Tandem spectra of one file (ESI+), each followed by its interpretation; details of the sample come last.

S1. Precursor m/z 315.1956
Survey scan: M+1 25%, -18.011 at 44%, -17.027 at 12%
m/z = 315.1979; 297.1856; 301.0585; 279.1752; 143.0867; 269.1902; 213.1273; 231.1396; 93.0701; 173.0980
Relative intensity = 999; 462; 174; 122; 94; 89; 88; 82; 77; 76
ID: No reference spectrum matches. No confident formula. Precursor loses H2O to 297.1856, 2 H2O to 279.1752, CH2O2 to 269.1902. By mass alone: 93.0701 C7H9+. RT = 9.7 min CE 32.

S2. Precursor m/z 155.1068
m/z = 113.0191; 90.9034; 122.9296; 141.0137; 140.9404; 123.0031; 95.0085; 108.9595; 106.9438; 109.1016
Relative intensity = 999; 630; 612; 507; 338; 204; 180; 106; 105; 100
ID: The ion is C9H15O2+. Possibly formed in the source. Much of the strong signal is not assigned to this ion. The spectrum may be mixed. RT = 9.7 min CE 32.

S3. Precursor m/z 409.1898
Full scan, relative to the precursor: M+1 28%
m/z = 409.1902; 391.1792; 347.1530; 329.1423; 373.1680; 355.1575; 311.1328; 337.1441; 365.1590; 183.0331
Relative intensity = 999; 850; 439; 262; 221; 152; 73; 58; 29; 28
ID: Likely metal adduct ion. RT = 9.8 min CE 32.

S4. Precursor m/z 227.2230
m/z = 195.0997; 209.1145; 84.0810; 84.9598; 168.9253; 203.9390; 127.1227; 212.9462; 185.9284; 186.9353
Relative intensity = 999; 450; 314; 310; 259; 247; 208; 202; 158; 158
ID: Tentative composition C12H27N4+. Much of the strong signal is not assigned to this ion. The spectrum may be mixed. RT = 9.8 min CE 32.

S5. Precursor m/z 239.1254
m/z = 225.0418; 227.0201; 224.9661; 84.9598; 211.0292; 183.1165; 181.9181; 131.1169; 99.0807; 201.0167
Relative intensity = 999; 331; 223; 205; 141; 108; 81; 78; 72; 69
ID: Likely siloxane background ion. The spectrum may be mixed. RT = 9.8 min CE 32.

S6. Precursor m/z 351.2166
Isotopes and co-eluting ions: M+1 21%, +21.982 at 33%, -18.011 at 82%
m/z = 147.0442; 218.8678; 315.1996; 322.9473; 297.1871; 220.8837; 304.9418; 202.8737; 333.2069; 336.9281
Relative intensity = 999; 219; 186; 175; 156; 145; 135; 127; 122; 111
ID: The ion is C20H31O5+. RT = 9.8 min CE 32.

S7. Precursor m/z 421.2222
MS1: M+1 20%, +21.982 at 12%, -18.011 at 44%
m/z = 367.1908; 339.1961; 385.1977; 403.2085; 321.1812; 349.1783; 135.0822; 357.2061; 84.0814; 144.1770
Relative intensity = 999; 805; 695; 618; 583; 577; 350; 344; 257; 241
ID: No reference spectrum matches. No confident formula. Precursor loses 3 H2O to 367.1908, CH2O2 + H2O to 357.2061. RT = 9.8 min CE 32.

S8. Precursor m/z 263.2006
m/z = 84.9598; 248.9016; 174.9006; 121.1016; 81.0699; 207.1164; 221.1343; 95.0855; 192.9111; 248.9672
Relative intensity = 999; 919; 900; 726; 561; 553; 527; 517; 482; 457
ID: Tentative composition C17H27O2+. The spectrum may be mixed. RT = 9.8 min CE 32.

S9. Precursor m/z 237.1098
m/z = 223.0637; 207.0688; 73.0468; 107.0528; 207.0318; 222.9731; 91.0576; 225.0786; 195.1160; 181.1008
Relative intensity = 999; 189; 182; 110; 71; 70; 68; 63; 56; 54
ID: Likely siloxane background ion. The spectrum may be mixed. RT = 9.8 min CE 32.

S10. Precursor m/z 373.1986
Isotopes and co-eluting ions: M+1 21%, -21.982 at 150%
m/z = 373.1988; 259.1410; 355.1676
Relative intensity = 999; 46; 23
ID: The ion is C20H30NaO5+. This scan alone may not settle the call. RT = 9.8 min CE 32.

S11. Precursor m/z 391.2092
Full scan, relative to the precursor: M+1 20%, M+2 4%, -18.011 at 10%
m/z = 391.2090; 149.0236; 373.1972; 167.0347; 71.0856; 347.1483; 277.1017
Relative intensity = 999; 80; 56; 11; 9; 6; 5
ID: Likely formula C20H32O6 ([M+Na]+, ion C20H32NaO6+). This scan alone may not settle the call. RT = 9.8 min CE 32.
Possible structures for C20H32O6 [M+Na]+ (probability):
- 6% 20-hydroxy-PGE2 (LMFA03010014), O=C(O)CCCC=CCC1C(=O)CC(O)C1C=CC(O)CCCCCO
- 5% 19(R)-hydroxy Prostaglandin E2, CC(O)CCCC(O)C=CC1C(O)CC(=O)C1CC=CCCCC(=O)O
- 4% 15S-hydroperoxy-PGE2, CCCCCC(C=CC1C(O)CC(=O)C1CC=CCCCC(=O)O)OO
- 85% other
Peaks:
- m/z 391.2090 C20H32NaO6+ precursor
- m/z 167.0347 C8H7O4+
- m/z 149.0236 C8H5O3+
- m/z 71.0856 C5H11+

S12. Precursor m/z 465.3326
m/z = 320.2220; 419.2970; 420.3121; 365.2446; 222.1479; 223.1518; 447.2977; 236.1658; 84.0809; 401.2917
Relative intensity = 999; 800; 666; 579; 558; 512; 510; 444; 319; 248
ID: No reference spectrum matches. No confident formula. Precursor loses CH3NO to 420.3121. By mass alone: 84.0809 C5H10N+. The spectrum may be mixed. RT = 9.8 min CE 32.

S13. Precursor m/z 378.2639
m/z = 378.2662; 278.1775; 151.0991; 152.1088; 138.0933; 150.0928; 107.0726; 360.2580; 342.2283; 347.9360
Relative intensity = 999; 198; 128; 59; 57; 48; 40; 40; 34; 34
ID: Tentative composition C22H36NO4+. This scan alone may not settle the call. RT = 9.8 min CE 32.

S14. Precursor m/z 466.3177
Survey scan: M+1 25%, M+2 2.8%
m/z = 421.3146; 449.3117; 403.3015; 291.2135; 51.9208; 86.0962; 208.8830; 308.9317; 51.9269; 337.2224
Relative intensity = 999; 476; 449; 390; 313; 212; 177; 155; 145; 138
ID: Tentative composition C26H44NO6+. This scan alone may not settle the call. RT = 9.8 min CE 32.

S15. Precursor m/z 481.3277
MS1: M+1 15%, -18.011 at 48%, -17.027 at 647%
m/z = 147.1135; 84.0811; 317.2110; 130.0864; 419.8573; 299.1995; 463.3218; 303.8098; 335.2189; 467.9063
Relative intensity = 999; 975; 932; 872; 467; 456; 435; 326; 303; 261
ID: Tentative composition C26H45N2O6+. RT = 9.8 min CE 32.
Peaks:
- m/z 335.2189 C15H31N2O6+ (loss of C11H14)
- m/z 317.2110 C20H29O3+ (loss of C6H16N2O3)
- m/z 147.1135 C6H15N2O2+
- m/z 130.0864 C6H12NO2+
- m/z 84.0811 C5H10N+

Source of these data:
Sample origin: Homo sapiens
Mass spectrometer: Thermo Q Exactive HF-X Orbitrap
Birth outcome: Not-live birth
Material: seminal plasma
Clinical group: low semen quality
Sample: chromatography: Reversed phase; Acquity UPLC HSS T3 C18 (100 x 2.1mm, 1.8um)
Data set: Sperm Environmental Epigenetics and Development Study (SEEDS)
